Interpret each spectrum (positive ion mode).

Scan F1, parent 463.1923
{81.0705 Th, 47 <C6H9+>; 85.0291 Th, 40 <C4H5O2+>; 127.0392 Th, 38; 137.0474 Th, 56; 150.0571 Th, 42; 152.0707 Th, 355 <C8H10NO2+>; 153.0547 Th, 102 <C8H9O3+>; 153.0739 Th, 30; 181.0369 Th, 129 <C8H7NO4+•>; 196.0605 Th, 1000 <C9H10NO4+>; 197.0641 Th, 117; 224.0553 Th, 187 <C10H10NO5+>; 225.0627 Th, 133 <C10H11NO5+•>; 256.0812 Th, 59 <C11H14NO6+>}
ID: C19H31N2O11+; most likely C19H27NO11 as [M+NH4]+. No structure assigned. Elutes at 2.4 min.

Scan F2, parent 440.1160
{95.0109 Th, 277 <C3H4NaO2+>; 96.0187 Th, 299; 97.0265 Th, 329 <C3H6NaO2+>; 113.0212 Th, 334 <C3H6NaO3+>; 125.0211 Th, 244 <C4H6NaO3+>; 127.0368 Th, 271 <C4H8NaO3+>; 141.0523 Th, 327 <C5H10NaO3+>; 157.0472 Th, 358 <C5H10NaO4+>; 169.0472 Th, 642 <C6H10NaO4+>; 185.0421 Th, 380 <C6H10NaO5+>; 231.0473 Th, 212 <C7H12NaO7+>; 246.0372 Th, 646 <C10H9NNaO5+>; 409.0979 Th, 1000 <C16H20NNaO10+•>; 410.1021 Th, 253}
ID: C17H23NNaO11+; most likely C17H23NO11 as [M+Na]+. No structure assigned. Elutes at 2.4 min.
Chance of each structure for C17H23NO11 [M+Na]+: 44% HDM2BOA-glucoside, COc1ccc2c(c1OC)OC(OC1OC(CO)C(O)C(O)C1O)C(=O)N2OC; 56% something else

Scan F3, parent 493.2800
{98.0969 Th, 107 <C6H12N+>; 100.0761 Th, 71 <C5H10NO+>; 112.1124 Th, 70 <C7H14N+>; 119.0494 Th, 112 <C8H7O+>; 120.0575 Th, 72 <C8H8O+•>; 155.1178 Th, 251 <C8H15N2O+>; 209.0808 Th, 81 <C11H13O4+>; 214.1914 Th, 68 <C11H24N3O+>; 229.2022 Th, 122 <C11H25N4O+>; 251.0700 Th, 160 <C16H11O3+>; 265.0857 Th, 410 <C17H13O3+>; 266.0891 Th, 87; 464.2545 Th, 82 <C27H34N3O4+ loss of CH3N>; 493.2808 Th, 1000 <precursor>}
ID: [M+H]+ of C28H36N4O4; a weak lead is O=C1CC2NCCCNCCCCN(CCCN1)C(=O)C1c3c(cccc32)OC1c1ccc(O)cc1 or something close to it. Elutes at 2.4 min.
Chance of each structure for C28H36N4O4 [M+H]+: 27% O=C1C2c3cc(ccc3OC2c2ccc(O)cc2)C2CC(O)=NCCCN1CCCCNCCCN2; 15% O=C1CC2NCCCNCCCCN(CCCN1)C(=O)C=Cc1ccc(O)c(c1)Oc1ccc2cc1; 14% O=C1CC2NCCCNCCCCN(CCCN1)C(=O)C1c3c(cccc32)OC1c1ccc(O)cc1; 44% something else

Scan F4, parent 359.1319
{85.0298 Th, 16; 97.0288 Th, 25 <C5H5O2+>; 111.1172 Th, 29 <C8H15+>; 127.0406 Th, 16; 139.0769 Th, 16; 219.1414 Th, 16; 237.1528 Th, 24; 271.0470 Th, 15; 273.1315 Th, 29 <C11H22NaO6+ loss of C3H2O3>; 315.1055 Th, 15 <C12H20NaO8+ loss of C2H4O>; 315.1414 Th, 179 <C13H24NaO7+ loss of CO2>; 316.1450 Th, 30; 323.1530 Th, 18; 359.1310 Th, 1000 <precursor>}
ID: Tentative composition C14H24NaO9+. Elutes at 2.5 min.

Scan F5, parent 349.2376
{97.0652 Th, 101 <C6H9O+>; 121.0650 Th, 206 <C8H9O+>; 123.0806 Th, 145 <C8H11O+>; 133.1011 Th, 114 <C10H13+>; 135.1169 Th, 102 <C10H15+>; 145.1012 Th, 172 <C11H13+>; 147.1169 Th, 193 <C11H15+>; 173.0961 Th, 102 <C12H13O+>; 173.1324 Th, 136 <C13H17+>; 175.1118 Th, 114 <C12H15O+>; 251.1794 Th, 157 <C19H23+ loss of C2H10O4>; 269.1898 Th, 812 <C19H25O+ loss of C2H8O3>; 270.1934 Th, 202; 349.2371 Th, 1000 <precursor>}
ID: [M+H]+ of C21H32O4; a weak lead is CC(O)C1(O)CCC2C3CCC4=CC(=O)CCC4(C)C3C(O)CC21C or something close to it. Likely class: Steroids and steroid derivatives. Elutes at 2.5 min.
Chance of each structure for C21H32O4 [M+H]+: 16% CC(O)C1(O)CCC2C3CCC4=CC(=O)CCC4(C)C3C(O)CC21C; 84% something else

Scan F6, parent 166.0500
{79.0549 Th, 30 <C6H7+ loss of C2HNO3>; 84.9603 Th, 107; 93.0704 Th, 22; 95.0496 Th, 76 <C6H7O+ loss of C2HNO2>; 102.9707 Th, 32; 107.0860 Th, 26; 110.0604 Th, 51 <C6H8NO+ loss of C2O2>; 120.0810 Th, 20; 121.1014 Th, 21; 122.0603 Th, 60 <C7H8NO+ loss of CO2>; 123.0443 Th, 72 <C7H7O2+ loss of HNCO>; 138.0550 Th, 28 <C7H8NO2+ loss of CO>; 151.0265 Th, 27 <C7H5NO3+•>; 166.0500 Th, 1000 <precursor>}
ID: Ion formula C8H8NO3+; adduct and structure open. A better scan would help confirm this. Elutes at 2.5 min.

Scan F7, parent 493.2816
{98.0969 Th, 90 <C6H12N+>; 100.0761 Th, 58 <C5H10NO+>; 112.1125 Th, 69 <C7H14N+>; 119.0495 Th, 93 <C8H7O+>; 155.1179 Th, 221 <C8H15N2O+>; 209.0806 Th, 70 <C11H13O4+>; 214.1914 Th, 58 <C11H24N3O+>; 229.2022 Th, 125 <C11H25N4O+>; 251.0701 Th, 135 <C16H11O3+>; 265.0858 Th, 338 <C17H13O3+>; 266.0894 Th, 75; 450.2385 Th, 59 <C26H32N3O4+ loss of C2H5N>; 464.2536 Th, 75 <C27H34N3O4+ loss of CH3N>; 493.2804 Th, 1000 <precursor>}
ID: [M+H]+ of C28H36N4O4; a weak lead is O=C1CC2NCCCNCCCCN(CCCN1)C(=O)C1c3c(cccc32)OC1c1ccc(O)cc1 or something close to it. Elutes at 2.6 min.
Chance of each structure for C28H36N4O4 [M+H]+: 27% O=C1C2c3cc(ccc3OC2c2ccc(O)cc2)C2CC(O)=NCCCN1CCCCNCCCN2; 15% O=C1CC2NCCCNCCCCN(CCCN1)C(=O)C=Cc1ccc(O)c(c1)Oc1ccc2cc1; 14% O=C1CC2NCCCNCCCCN(CCCN1)C(=O)C1c3c(cccc32)OC1c1ccc(O)cc1; 44% something else

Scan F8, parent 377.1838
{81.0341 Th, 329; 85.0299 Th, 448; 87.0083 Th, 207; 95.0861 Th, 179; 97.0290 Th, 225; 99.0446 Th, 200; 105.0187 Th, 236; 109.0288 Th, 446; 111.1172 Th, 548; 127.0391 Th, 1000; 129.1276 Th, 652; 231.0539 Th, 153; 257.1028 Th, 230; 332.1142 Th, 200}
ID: Low-mass fragments fit 111.1172 C8H15+, 109.0288 C6H5O2+, 105.0187 C3H5O4+, 99.0446 C5H7O2+, 97.0290 C5H5O2+, 95.0861 C7H11+, 87.0083 C3H3O3+, 81.0341 C5H5O+. No confident formula. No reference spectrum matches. Elutes at 2.6 min.

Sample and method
Species: Zea mays
Instrument: Q-Exactive
Health: healthy
Method: Q-Exactive LC-MS/MS
Study: 3D-Maize I
Keywords: Maize, Metabolomics, LC-MS/MS
